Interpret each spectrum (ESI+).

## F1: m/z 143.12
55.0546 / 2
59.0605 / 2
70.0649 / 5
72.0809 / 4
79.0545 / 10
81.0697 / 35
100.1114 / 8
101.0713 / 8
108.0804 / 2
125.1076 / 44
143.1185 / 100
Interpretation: Fragments with one fitting formula: 125.1076 C7H13N2+, 101.0713 C4H9N2O+, 72.0809 C4H10N+, 55.0546 C4H7+. tR 7.2 min.

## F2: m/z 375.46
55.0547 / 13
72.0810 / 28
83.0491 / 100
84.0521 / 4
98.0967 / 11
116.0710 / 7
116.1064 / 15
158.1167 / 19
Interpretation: Fragments with one fitting formula: 116.0710 C5H10NO2+, 98.0967 C6H12N+, 83.0491 C5H7O+, 72.0810 C4H10N+, 55.0547 C4H7+. tR 7.2 min.

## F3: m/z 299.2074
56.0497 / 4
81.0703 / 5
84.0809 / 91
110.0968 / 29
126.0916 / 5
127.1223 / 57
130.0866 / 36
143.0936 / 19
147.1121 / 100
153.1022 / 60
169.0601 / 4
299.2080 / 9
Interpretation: Fragments with one fitting formula: 153.1022 C8H13N2O+, 130.0866 C6H12NO2+, 110.0968 C7H12N+, 84.0809 C5H10N+, 81.0703 C6H9+. tR 7.8 min.

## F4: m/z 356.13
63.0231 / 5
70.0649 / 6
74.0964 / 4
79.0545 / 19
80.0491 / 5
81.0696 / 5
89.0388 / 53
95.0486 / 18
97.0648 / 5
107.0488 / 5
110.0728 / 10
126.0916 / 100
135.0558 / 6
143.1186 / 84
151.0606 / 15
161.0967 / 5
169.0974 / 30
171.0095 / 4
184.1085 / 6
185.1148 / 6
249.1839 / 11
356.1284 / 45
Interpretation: Fragments with one fitting formula: 126.0916 C7H12NO+, 97.0648 C6H9O+, 89.0388 C7H5+, 79.0545 C6H7+, 70.0649 C4H8N+. tR 7.9 min.

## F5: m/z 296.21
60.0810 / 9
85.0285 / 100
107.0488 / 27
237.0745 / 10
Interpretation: Fragments with one fitting formula: 85.0285 C4H5O2+, 60.0810 C3H10N+. tR 8.5 min.

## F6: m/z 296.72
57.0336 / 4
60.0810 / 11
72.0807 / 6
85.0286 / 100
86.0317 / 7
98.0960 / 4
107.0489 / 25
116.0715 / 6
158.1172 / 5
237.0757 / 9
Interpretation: Fragments with one fitting formula: 85.0286 C4H5O2+, 72.0807 C4H10N+, 60.0810 C3H10N+. tR 8.5 min.

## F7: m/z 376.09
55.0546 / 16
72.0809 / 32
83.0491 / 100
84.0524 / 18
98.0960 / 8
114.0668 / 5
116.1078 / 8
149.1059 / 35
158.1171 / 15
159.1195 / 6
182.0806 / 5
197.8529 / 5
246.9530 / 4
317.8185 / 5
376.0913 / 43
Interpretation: Fragments with one fitting formula: 98.0960 C6H12N+, 83.0491 C5H7O+, 72.0809 C4H10N+, 55.0546 C4H7+. tR 9.2 min.

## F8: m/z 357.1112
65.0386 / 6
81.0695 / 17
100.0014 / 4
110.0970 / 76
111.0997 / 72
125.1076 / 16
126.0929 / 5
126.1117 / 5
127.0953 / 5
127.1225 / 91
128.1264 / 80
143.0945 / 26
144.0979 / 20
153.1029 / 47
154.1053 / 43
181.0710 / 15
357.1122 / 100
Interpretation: Fragments with one fitting formula: 153.1029 C8H13N2O+, 127.1225 C7H15N2+, 125.1076 C7H13N2+, 110.0970 C7H12N+, 81.0695 C6H9+. tR 9.2 min.

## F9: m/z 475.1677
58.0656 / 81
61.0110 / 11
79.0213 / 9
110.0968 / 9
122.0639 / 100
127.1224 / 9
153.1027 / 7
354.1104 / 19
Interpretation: Fragments with one fitting formula: 153.1027 C8H13N2O+, 110.0968 C7H12N+, 58.0656 C3H8N+. tR 9.3 min.

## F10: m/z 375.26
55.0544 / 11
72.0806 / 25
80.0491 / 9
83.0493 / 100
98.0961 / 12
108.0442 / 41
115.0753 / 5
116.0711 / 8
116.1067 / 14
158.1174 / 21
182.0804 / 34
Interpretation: Fragments with one fitting formula: 158.1174 C8H16NO2+, 116.1067 C6H14NO+, 108.0442 C6H6NO+, 83.0493 C5H7O+, 72.0806 C4H10N+. tR 9.3 min.

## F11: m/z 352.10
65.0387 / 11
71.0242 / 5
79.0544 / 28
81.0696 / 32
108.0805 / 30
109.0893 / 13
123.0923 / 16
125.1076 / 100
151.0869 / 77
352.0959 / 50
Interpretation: Fragments with one fitting formula: 151.0869 C8H11N2O+, 125.1076 C7H13N2+, 108.0805 C7H10N+, 81.0696 C6H9+, 79.0544 C6H7+. tR 9.5 min.

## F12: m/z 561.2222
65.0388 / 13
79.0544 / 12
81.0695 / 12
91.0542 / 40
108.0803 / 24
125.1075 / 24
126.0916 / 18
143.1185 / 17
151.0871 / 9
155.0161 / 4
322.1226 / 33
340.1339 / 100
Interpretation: Fragments with one fitting formula: 143.1185 C7H15N2O+, 126.0916 C7H12NO+, 125.1075 C7H13N2+, 108.0803 C7H10N+, 91.0542 C7H7+. tR 9.7 min.

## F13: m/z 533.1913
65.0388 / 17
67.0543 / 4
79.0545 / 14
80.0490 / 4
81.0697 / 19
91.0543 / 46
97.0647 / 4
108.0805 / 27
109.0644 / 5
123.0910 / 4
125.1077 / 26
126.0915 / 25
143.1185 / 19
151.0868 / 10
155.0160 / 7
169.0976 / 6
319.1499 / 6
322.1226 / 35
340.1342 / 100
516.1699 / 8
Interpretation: Fragments with one fitting formula: 143.1185 C7H15N2O+, 126.0915 C7H12NO+, 125.1077 C7H13N2+, 108.0805 C7H10N+, 91.0543 C7H7+. tR 9.8 min.

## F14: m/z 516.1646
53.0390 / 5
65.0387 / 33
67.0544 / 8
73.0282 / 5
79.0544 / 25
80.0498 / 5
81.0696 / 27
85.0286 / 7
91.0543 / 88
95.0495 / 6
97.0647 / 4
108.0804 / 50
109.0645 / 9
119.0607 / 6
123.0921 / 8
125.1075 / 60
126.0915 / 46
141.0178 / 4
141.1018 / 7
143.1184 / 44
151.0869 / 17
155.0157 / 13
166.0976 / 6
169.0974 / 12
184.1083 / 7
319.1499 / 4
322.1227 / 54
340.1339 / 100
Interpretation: Fragments with one fitting formula: 143.1184 C7H15N2O+, 126.0915 C7H12NO+, 125.1075 C7H13N2+, 108.0804 C7H10N+, 91.0543 C7H7+. tR 9.9 min.

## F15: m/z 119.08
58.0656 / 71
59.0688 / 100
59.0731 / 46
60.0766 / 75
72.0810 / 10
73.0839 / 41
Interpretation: Fragments with one fitting formula: 72.0810 C4H10N+, 58.0656 C3H8N+. tR 10.1 min.

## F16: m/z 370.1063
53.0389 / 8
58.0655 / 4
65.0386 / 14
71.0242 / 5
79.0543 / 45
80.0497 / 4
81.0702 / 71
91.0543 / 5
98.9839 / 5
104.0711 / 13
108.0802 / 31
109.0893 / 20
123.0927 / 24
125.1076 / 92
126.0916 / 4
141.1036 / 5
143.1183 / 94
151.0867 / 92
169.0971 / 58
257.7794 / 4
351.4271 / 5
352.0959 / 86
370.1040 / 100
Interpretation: Fragments with one fitting formula: 169.0971 C8H13N2O2+, 151.0867 C8H11N2O+, 143.1183 C7H15N2O+, 125.1076 C7H13N2+, 81.0702 C6H9+. tR 10.6 min.

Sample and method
Organism or sample type: Homo sapiens
Instrument: Q Exactive
Study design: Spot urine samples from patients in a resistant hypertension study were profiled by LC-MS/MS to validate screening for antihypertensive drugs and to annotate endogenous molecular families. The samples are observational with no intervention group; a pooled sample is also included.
Run details: smoking: NonSmoker; extract: chloroform/methanol/water (1:3:1); clinical group: resistant hypertension patients; material: urine; method: pHILIC, Q Exactive, positive mode MS/MS
Project: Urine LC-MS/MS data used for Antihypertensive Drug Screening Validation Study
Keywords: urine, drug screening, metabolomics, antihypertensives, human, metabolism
